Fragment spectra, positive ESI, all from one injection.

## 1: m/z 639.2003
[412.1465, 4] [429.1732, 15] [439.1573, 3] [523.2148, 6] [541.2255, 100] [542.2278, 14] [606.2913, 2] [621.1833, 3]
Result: Ranked ion formulas (unconfirmed): C21H40N2O18P+ (score 0.48, explains 88%). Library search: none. Observed at 2.7 min.

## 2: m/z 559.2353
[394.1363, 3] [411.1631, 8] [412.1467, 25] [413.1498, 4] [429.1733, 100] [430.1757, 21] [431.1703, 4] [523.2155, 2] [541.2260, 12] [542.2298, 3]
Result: Tentative composition C23H39N6O6S2+. Likely class: Organooxygen compounds. Observed at 2.8 min.
Assigned peaks: 412.1467 C17H26N5O3S2+ loss of C6H13NO3 | 429.1733 C17H29N6O3S2+ loss of C6H10O3 | 541.2260 C23H37N6O5S2+ loss of H2O
Structure candidates for C23H38N6O6S2 [M+H]+, most likely first: CC(=C(CCO)SSCCNC(=O)CCNC(=O)C(O)C(C)(C)CO)N(C=O)Cc1cnc(C)nc1N (in silico): 0.14 | other: 0.86

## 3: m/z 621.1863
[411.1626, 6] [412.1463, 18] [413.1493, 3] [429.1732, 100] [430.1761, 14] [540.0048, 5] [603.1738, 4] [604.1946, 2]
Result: Ranked ion formulas (unconfirmed): C35H29N2O9+ (score 0.23, explains 77%). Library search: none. Observed at 2.9 min.

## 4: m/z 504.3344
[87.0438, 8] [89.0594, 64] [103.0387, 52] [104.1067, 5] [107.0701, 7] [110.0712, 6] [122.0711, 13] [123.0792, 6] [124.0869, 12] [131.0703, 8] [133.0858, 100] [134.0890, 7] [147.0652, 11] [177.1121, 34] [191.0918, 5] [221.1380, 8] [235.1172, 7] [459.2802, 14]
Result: C22H50NO11+; most likely C22H46O11 as [M+NH4]+. No structure assigned. Likely class: Organooxygen compounds. Observed at 3.2 min.
Assigned peaks: 87.0438 C4H7O2+ | 89.0594 C4H9O2+ | 103.0387 C4H7O3+ | 107.0701 C4H11O3+ | 131.0703 C6H11O3+ | 147.0652 C6H11O4+ | 177.1121 C8H17O4+ | 191.0918 C8H15O5+ | 221.1380 C10H21O5+ | 235.1172 C10H19O6+ | 459.2802 C20H43O11+ loss of C2H7N
Structure candidates for C22H46O11 [M+NH4]+, most likely first: CCOCCOCCOCCOCCOCCOCCOCCOCCOCCOCCO: 0.30 | other: 0.70

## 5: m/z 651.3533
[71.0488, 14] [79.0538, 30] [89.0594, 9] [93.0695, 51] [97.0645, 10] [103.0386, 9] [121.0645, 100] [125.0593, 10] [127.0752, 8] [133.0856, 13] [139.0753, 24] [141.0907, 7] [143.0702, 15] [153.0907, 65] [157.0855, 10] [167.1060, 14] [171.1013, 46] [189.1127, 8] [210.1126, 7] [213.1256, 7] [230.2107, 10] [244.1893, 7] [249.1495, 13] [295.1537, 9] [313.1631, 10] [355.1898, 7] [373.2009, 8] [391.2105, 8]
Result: Ranked ion formulas (unconfirmed): C38H51O9+ (score 0.65, explains 92%). If right, neutral C38H50O9, [M+H]+. If C38H51O9+: fragments: 391.2105 C22H31O6+, 373.2009 C22H29O5+, 355.1898 C22H27O4+, 313.1631 C16H25O6+, 295.1537 C16H23O5+, 189.1127 C9H17O4+, 171.1013 C9H15O3+, 167.1060 C10H15O2+, 157.0855 C8H13O3+, 153.0907 C9H13O2+, 143.0702 C7H11O3+, 141.0907 C8H13O2+, 139.0753 C8H11O2+, 127.0752 C7H11O2+, 125.0593 C7H9O2+, 121.0645 C8H9O+, 103.0386 C4H7O3+, 97.0645 C6H9O+, 93.0695 C7H9+, 79.0538 C6H7+, 71.0488 C4H7O+. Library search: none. Observed at 3.5 min.

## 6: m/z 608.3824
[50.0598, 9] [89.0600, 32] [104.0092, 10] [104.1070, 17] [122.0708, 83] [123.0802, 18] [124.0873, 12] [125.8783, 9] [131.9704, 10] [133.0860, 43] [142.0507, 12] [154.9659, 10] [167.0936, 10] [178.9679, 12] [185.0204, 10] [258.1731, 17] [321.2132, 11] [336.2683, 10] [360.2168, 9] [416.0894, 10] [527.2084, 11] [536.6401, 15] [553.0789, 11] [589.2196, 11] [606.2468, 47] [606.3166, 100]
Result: Tentative composition C26H58NO14+. This scan alone may not settle the call. Observed at 3.6 min.

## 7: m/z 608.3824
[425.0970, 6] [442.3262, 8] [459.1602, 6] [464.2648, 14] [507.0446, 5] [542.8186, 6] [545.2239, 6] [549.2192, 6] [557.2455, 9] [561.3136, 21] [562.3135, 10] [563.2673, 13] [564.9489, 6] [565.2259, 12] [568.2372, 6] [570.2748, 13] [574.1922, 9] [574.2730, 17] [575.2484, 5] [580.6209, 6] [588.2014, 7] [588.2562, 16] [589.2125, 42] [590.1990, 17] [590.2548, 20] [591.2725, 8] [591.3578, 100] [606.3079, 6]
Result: Tentative composition C26H58NO14+. This scan alone may not settle the call. Much of the strong signal is not assigned to this ion. Observed at 3.6 min.

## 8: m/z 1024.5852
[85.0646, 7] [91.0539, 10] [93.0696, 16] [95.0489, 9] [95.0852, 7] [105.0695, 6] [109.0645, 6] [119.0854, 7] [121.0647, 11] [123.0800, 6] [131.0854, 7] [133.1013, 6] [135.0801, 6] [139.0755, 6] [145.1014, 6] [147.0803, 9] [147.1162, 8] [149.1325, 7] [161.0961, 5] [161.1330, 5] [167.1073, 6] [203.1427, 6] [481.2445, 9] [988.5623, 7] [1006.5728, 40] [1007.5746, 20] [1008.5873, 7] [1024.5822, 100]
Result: Tentative composition C53H86NO18+. Observed at 3.6 min.
Assigned peaks: 85.0646 C5H9O+ | 91.0539 C7H7+ | 93.0696 C7H9+ | 95.0489 C6H7O+ | 95.0852 C7H11+ | 105.0695 C8H9+ | 109.0645 C7H9O+ | 119.0854 C9H11+ | 121.0647 C8H9O+ | 123.0800 C8H11O+ | 131.0854 C10H11+ | 135.0801 C9H11O+ | 139.0755 C8H11O2+ | 145.1014 C11H13+ | 147.0803 C10H11O+ | 147.1162 C11H15+ | 149.1325 C11H17+ | 161.0961 C11H13O+ | 161.1330 C12H17+ | 167.1073 C10H15O2+ | 203.1427 C14H19O+ | 988.5623 C53H82NO16+ loss of 2 H2O | 1006.5728 C53H84NO17+ loss of H2O | 1007.5746 C53H85NO17+• | 1024.5822 C53H86NO18+ (precursor)

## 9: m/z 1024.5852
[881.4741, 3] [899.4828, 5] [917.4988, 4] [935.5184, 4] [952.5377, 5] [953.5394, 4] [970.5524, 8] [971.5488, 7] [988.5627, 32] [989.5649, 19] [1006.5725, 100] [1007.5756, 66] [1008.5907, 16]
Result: Tentative composition C53H86NO18+. Observed at 3.7 min.
Assigned peaks: 952.5377 C53H78NO14+ loss of H8O4 | 970.5524 C53H80NO15+ loss of 3 H2O | 988.5627 C53H82NO16+ loss of 2 H2O | 989.5649 C53H83NO16+• | 1006.5725 C53H84NO17+ loss of H2O | 1007.5756 C53H85NO17+•

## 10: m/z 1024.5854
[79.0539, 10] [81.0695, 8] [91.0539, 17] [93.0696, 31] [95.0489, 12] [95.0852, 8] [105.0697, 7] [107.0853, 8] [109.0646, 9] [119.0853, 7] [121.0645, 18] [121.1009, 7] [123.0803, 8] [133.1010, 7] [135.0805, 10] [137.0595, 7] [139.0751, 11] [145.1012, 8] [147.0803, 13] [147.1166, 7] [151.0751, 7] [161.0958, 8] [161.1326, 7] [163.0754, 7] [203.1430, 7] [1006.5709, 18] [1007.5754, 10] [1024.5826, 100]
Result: Tentative composition C53H86NO18+. Observed at 3.8 min.
Assigned peaks: 79.0539 C6H7+ | 81.0695 C6H9+ | 91.0539 C7H7+ | 93.0696 C7H9+ | 95.0489 C6H7O+ | 95.0852 C7H11+ | 105.0697 C8H9+ | 107.0853 C8H11+ | 109.0646 C7H9O+ | 119.0853 C9H11+ | 121.0645 C8H9O+ | 121.1009 C9H13+ | 123.0803 C8H11O+ | 135.0805 C9H11O+ | 137.0595 C8H9O2+ | 139.0751 C8H11O2+ | 145.1012 C11H13+ | 147.0803 C10H11O+ | 147.1166 C11H15+ | 151.0751 C9H11O2+ | 161.0958 C11H13O+ | 161.1326 C12H17+ | 163.0754 C10H11O2+ | 203.1430 C14H19O+ | 1006.5709 C53H84NO17+ loss of H2O | 1007.5754 C53H85NO17+• | 1024.5826 C53H86NO18+ (precursor)

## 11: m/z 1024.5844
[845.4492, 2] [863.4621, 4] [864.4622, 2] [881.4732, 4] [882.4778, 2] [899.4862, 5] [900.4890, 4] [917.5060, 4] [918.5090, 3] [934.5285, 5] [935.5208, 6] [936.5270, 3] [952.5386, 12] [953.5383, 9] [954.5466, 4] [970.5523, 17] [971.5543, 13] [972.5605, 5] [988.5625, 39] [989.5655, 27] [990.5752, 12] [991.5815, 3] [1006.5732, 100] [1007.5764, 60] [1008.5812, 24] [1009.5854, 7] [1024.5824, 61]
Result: Tentative composition C53H86NO18+. Observed at 3.9 min.
Assigned peaks: 917.5060 C46H77O18+ loss of C7H9N | 934.5285 C53H76NO13+ loss of H10O5 | 952.5386 C53H78NO14+ loss of H8O4 | 970.5523 C53H80NO15+ loss of 3 H2O | 971.5543 C50H83O18+ loss of C3H3N | 988.5625 C53H82NO16+ loss of 2 H2O | 989.5655 C53H83NO16+• | 1006.5732 C53H84NO17+ loss of H2O | 1007.5764 C53H85NO17+• | 1024.5824 C53H86NO18+ (precursor)

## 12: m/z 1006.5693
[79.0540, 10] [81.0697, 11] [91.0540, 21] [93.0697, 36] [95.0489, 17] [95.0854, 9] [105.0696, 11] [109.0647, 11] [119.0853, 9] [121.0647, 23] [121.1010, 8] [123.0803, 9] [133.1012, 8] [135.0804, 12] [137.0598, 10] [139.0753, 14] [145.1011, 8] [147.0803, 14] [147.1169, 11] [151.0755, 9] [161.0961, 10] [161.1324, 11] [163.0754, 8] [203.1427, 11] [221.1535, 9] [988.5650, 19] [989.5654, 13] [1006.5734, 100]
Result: Fragments with one fitting formula: 161.1324 C12H17+, 151.0755 C9H11O2+, 147.1169 C11H15+, 145.1011 C11H13+, 135.0804 C9H11O+, 123.0803 C8H11O+, 121.1010 C9H13+, 121.0647 C8H9O+, 119.0853 C9H11+, 109.0647 C7H9O+, 105.0696 C8H9+, 95.0854 C7H11+, 93.0697 C7H9+, 91.0540 C7H7+, 81.0697 C6H9+, 79.0540 C6H7+. Commonly read as 91.0540 (benzyl or tropylium), though other structures fit. Formula: undetermined. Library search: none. Observed at 4.0 min.

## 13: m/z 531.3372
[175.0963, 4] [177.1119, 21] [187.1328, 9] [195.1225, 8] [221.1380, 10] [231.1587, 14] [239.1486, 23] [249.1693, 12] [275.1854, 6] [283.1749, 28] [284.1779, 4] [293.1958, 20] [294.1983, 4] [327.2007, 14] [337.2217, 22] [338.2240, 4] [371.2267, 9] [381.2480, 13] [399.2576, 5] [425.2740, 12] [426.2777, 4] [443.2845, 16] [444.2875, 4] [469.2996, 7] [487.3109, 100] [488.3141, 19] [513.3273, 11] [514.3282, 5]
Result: Tentative composition C24H51O12+. Observed at 4.0 min.
Assigned peaks: 177.1119 C8H17O4+ | 187.1328 C10H19O3+ | 195.1225 C8H19O5+ | 221.1380 C10H21O5+ | 231.1587 C12H23O4+ | 239.1486 C10H23O6+ | 249.1693 C12H25O5+ | 275.1854 C14H27O5+ | 283.1749 C12H27O7+ | 293.1958 C14H29O6+ | 327.2007 C14H31O8+ | 337.2217 C16H33O7+ loss of C8H18O5 | 371.2267 C16H35O9+ loss of C8H16O3 | 381.2480 C18H37O8+ loss of C6H14O4 | 399.2576 C18H39O9+ loss of C6H12O3 | 425.2740 C20H41O9+ loss of C4H10O3 | 443.2845 C20H43O10+ loss of C4H8O2 | 469.2996 C22H45O10+ loss of C2H6O2 | 487.3109 C22H47O11+ loss of C2H4O | 513.3273 C24H49O11+ loss of H2O

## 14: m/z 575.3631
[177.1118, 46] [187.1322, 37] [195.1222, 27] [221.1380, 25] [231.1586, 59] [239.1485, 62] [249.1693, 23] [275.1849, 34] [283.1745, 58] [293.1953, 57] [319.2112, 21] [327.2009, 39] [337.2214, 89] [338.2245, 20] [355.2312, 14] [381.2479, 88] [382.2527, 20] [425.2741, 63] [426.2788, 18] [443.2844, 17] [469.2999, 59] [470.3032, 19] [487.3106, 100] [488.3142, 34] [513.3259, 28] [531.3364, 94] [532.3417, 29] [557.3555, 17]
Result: C26H55O13+; most likely C26H54O13 as [M+H]+. No structure assigned. This scan alone may not settle the call. Observed at 4.2 min.
Assigned peaks: 177.1118 C8H17O4+ | 187.1322 C10H19O3+ | 195.1222 C8H19O5+ | 221.1380 C10H21O5+ | 231.1586 C12H23O4+ | 239.1485 C10H23O6+ | 249.1693 C12H25O5+ | 275.1849 C14H27O5+ | 283.1745 C12H27O7+ | 293.1953 C14H29O6+ | 327.2009 C14H31O8+ | 337.2214 C16H33O7+ | 355.2312 C16H35O8+ | 381.2479 C18H37O8+ loss of C8H18O5 | 425.2741 C20H41O9+ loss of C6H14O4 | 443.2844 C20H43O10+ loss of C6H12O3 | 469.2999 C22H45O10+ loss of C4H10O3 | 487.3106 C22H47O11+ loss of C4H8O2 | 513.3259 C24H49O11+ loss of C2H6O2 | 531.3364 C24H51O12+ loss of C2H4O

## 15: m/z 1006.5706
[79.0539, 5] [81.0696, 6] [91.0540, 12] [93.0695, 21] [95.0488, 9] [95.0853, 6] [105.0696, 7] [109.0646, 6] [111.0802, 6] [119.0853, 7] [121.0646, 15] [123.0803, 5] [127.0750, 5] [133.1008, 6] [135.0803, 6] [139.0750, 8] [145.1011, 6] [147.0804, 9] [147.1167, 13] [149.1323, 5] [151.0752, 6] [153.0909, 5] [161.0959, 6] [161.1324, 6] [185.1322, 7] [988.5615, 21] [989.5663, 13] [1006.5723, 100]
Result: Losses from the precursor: H2O to 988.5615. Fragments with one fitting formula: 161.1324 C12H17+, 149.1323 C11H17+, 147.1167 C11H15+, 145.1011 C11H13+, 135.0803 C9H11O+, 123.0803 C8H11O+, 121.0646 C8H9O+, 119.0853 C9H11+, 111.0802 C7H11O+, 109.0646 C7H9O+, 105.0696 C8H9+, 95.0853 C7H11+, 93.0695 C7H9+, 91.0540 C7H7+, 81.0696 C6H9+, 79.0539 C6H7+. Commonly read as 91.0540 (benzyl or tropylium), though other structures fit. Formula: undetermined. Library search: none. Observed at 4.2 min.

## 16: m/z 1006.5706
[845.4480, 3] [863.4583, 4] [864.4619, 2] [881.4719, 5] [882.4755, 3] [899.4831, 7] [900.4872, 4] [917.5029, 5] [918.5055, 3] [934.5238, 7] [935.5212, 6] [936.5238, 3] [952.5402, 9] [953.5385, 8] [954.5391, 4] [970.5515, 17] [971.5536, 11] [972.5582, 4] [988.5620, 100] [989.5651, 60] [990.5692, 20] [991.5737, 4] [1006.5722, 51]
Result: Losses from the precursor: H2O to 988.5620, 2 H2O to 970.5515. Formula: undetermined. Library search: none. Observed at 4.2 min.

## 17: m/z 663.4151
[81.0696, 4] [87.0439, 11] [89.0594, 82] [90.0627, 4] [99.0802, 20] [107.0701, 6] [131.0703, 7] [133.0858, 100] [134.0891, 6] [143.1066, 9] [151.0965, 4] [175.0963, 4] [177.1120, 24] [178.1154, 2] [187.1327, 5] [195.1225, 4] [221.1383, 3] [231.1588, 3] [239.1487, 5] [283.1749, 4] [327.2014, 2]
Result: Tentative composition C30H63O15+. Likely class: Organooxygen compounds. Observed at 4.3 min.
Assigned peaks: 87.0439 C4H7O2+ | 89.0594 C4H9O2+ | 99.0802 C6H11O+ | 107.0701 C4H11O3+ | 131.0703 C6H11O3+ | 143.1066 C8H15O2+ | 177.1120 C8H17O4+ | 187.1327 C10H19O3+ | 239.1487 C10H23O6+ | 283.1749 C12H27O7+

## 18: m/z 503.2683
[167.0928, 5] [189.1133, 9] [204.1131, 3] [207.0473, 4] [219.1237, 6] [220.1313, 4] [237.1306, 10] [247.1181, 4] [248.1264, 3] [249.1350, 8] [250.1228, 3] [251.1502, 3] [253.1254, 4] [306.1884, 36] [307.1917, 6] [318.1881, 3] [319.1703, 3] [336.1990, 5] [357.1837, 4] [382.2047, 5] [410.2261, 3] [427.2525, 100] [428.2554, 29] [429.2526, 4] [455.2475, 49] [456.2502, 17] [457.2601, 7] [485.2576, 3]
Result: Ranked ion formulas (unconfirmed): C26H39N4O4S+ (score 0.40, explains 94%). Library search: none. Observed at 4.3 min.

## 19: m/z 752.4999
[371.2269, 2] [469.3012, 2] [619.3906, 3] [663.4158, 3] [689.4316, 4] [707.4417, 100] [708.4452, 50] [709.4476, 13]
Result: C34H74NO16+; most likely C34H70O16 as [M+NH4]+. No structure assigned. This scan alone may not settle the call. Observed at 4.3 min.
Assigned peaks: 689.4316 C32H65O15+ loss of C2H9NO | 707.4417 C32H67O16+ loss of C2H7N

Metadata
Organism: Ostreopsis
Acquired on: LTQ Orbitrap Elite
Material: culture supernatant
Extract: PPL solid phase extraction at pH 2
Method: HCD 25 fragmentation
Study: Non-targted LC-MS/MS of Ostreopsis exometabolome from culture PPL extracts and PLTX standard
MassIVE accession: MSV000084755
